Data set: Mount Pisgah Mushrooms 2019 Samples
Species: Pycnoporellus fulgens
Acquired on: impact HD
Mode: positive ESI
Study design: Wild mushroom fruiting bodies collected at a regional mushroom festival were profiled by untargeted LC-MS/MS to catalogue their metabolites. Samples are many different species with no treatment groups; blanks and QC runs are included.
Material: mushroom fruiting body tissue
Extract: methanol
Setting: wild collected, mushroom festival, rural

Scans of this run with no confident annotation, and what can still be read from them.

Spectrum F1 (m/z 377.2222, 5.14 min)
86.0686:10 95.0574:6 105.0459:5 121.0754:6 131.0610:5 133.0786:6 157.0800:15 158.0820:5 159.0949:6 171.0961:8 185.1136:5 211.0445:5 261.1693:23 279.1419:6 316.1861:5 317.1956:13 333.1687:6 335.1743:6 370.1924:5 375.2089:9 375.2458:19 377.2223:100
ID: Mass differences fit C3H6 to 335.1743. By mass alone: 121.0754 C7H9N2+.

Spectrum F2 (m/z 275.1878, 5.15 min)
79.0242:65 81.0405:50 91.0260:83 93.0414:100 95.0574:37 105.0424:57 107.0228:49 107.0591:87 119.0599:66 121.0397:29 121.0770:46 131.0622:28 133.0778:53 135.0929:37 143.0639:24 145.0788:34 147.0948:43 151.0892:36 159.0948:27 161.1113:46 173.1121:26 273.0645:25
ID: By mass alone: 119.0599 C7H7N2+.

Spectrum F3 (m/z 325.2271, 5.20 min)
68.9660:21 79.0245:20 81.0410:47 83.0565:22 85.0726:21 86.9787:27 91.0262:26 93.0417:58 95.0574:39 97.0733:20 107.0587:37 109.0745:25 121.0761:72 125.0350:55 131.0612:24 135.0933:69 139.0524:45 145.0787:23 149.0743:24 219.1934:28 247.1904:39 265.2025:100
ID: By mass alone: 121.0761 C7H9N2+.

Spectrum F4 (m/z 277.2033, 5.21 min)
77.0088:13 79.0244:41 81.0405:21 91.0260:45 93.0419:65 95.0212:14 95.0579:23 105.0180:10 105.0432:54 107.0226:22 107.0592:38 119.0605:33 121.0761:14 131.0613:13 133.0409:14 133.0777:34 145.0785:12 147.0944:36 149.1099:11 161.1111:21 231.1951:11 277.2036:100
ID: By mass alone: 121.0761 C7H9N2+, 119.0605 C7H7N2+.

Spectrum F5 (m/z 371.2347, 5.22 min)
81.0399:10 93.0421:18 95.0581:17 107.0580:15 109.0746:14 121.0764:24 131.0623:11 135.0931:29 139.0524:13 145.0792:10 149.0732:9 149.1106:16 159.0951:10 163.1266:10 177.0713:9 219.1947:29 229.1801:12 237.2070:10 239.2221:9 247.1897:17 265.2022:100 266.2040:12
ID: By mass alone: 121.0764 C7H9N2+.

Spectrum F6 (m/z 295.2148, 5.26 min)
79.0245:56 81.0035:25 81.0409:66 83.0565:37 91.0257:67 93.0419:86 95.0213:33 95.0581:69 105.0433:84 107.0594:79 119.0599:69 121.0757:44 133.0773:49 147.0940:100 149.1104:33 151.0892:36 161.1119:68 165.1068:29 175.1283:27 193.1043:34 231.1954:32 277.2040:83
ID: Mass differences fit H2O to 277.2040. By mass alone: 121.0757 C7H9N2+, 119.0599 C7H7N2+.

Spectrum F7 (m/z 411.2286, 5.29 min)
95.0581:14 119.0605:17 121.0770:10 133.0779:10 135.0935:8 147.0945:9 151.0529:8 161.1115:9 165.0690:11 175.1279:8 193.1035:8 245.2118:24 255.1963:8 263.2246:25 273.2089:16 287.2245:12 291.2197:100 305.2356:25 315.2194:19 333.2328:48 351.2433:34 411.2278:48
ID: Tentative formulas, best first: C24H31N2O4+ 0.53. The first would be C24H30N2O4 as [M+H]+. Under C24H31N2O4+: peaks explained: 333.2328 C23H29N2+, 165.0690 C13H9+, 121.0770 C7H9N2+, 119.0605 C7H7N2+.

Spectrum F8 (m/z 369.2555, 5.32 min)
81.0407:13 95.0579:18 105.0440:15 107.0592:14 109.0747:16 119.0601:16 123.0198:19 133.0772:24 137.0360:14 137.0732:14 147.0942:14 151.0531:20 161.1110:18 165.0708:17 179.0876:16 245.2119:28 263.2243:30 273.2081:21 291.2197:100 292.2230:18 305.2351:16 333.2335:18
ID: Tentative composition C23H33N2O2+. Another ion of the same compound would help confirm this.

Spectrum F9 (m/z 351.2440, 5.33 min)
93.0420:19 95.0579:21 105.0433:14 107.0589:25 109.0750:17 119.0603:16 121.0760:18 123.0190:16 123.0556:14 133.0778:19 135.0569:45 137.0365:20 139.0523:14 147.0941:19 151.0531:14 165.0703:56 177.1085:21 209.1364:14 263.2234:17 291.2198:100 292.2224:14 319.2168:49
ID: Tentative composition C23H31N2O+. This scan alone may not settle the call. Some main peaks are unassigned, so the spectrum may be mixed.

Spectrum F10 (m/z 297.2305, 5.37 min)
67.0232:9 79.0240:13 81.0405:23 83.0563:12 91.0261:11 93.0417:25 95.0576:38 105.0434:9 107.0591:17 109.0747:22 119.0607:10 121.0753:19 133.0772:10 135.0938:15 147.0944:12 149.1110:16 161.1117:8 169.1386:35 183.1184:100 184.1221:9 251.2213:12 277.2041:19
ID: By mass alone: 121.0753 C7H9N2+, 119.0607 C7H7N2+.

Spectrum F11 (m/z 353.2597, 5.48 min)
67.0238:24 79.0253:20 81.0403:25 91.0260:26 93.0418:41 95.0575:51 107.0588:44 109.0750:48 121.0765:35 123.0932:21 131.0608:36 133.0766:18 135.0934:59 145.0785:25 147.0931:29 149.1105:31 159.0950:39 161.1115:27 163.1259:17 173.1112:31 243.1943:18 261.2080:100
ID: By mass alone: 131.0608 C8H7N2+, 121.0765 C7H9N2+.

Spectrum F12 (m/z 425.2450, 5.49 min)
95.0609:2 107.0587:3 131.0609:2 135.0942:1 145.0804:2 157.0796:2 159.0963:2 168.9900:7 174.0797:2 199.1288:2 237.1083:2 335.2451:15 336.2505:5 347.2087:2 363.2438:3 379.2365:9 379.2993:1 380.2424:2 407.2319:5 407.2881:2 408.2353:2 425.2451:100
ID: Tentative composition C25H33N2O4+.

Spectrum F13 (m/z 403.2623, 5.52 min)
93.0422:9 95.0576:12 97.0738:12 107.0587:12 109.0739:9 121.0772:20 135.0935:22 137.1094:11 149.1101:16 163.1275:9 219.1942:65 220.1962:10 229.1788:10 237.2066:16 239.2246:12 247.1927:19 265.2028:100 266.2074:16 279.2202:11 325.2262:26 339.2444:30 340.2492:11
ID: Mass differences fit CH2O2 + H2O to 339.2444.

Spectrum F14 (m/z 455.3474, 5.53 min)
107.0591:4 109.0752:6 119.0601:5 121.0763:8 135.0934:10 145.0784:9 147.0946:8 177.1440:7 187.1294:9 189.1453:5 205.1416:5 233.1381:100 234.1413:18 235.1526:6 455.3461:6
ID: By mass alone: 121.0763 C7H9N2+, 109.0752 C6H9N2+.

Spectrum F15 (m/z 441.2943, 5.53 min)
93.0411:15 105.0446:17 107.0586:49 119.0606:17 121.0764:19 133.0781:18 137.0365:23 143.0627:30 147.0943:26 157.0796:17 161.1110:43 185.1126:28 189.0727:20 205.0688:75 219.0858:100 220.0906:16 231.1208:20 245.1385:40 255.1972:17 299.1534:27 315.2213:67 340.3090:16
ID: By mass alone: 121.0764 C7H9N2+, 119.0606 C7H7N2+, 105.0446 C6H5N2+.

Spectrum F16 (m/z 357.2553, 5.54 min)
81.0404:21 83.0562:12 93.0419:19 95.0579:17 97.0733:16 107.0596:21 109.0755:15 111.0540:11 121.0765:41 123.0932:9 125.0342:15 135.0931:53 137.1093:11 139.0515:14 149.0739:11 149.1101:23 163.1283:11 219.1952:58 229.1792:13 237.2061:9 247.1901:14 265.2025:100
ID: By mass alone: 125.0342 C5H5N2O2+, 109.0755 C6H9N2+, 107.0596 C6H7N2+.

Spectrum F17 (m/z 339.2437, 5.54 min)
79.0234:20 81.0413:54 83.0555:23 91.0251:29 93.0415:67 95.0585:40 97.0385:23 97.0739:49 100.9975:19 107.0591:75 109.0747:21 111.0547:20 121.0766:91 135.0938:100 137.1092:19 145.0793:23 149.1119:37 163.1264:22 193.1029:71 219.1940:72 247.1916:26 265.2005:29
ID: By mass alone: 111.0547 C5H7N2O+.

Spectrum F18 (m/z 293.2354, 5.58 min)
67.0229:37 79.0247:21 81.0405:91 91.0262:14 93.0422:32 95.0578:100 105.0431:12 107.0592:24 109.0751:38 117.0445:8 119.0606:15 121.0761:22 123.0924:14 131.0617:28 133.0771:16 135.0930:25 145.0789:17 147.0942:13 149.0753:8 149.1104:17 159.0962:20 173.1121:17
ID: By mass alone: 123.0924 C7H11N2+, 121.0761 C7H9N2+, 119.0606 C7H7N2+.

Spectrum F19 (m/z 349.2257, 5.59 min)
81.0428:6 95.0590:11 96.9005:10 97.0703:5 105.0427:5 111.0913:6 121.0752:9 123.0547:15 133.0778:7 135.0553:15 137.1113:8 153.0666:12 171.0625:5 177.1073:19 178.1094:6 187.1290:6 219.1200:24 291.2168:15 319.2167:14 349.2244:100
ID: By mass alone: 121.0752 C7H9N2+, 111.0913 C6H11N2+.

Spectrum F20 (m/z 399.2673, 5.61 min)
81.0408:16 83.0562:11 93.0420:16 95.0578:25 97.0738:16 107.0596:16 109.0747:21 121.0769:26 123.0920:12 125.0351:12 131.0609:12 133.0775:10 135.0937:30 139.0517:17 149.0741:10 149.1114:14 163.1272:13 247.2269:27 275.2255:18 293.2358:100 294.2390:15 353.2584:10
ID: By mass alone: 123.0920 C7H11N2+, 107.0596 C6H7N2+.

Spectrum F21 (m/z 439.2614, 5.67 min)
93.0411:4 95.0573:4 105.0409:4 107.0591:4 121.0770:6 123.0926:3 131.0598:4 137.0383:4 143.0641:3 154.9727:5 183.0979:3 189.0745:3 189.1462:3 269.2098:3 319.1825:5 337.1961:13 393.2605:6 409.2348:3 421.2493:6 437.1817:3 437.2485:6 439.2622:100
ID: Mass differences fit H2O to 421.2493. By mass alone: 131.0598 C8H7N2+.

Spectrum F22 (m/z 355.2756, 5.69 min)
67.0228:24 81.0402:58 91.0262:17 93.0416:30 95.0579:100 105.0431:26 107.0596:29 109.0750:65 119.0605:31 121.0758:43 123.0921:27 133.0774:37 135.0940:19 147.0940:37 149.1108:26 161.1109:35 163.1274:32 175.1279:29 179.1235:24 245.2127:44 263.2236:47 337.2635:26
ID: Mass differences fit H2O to 337.2635. By mass alone: 123.0921 C7H11N2+, 121.0758 C7H9N2+, 119.0605 C7H7N2+, 107.0596 C6H7N2+.
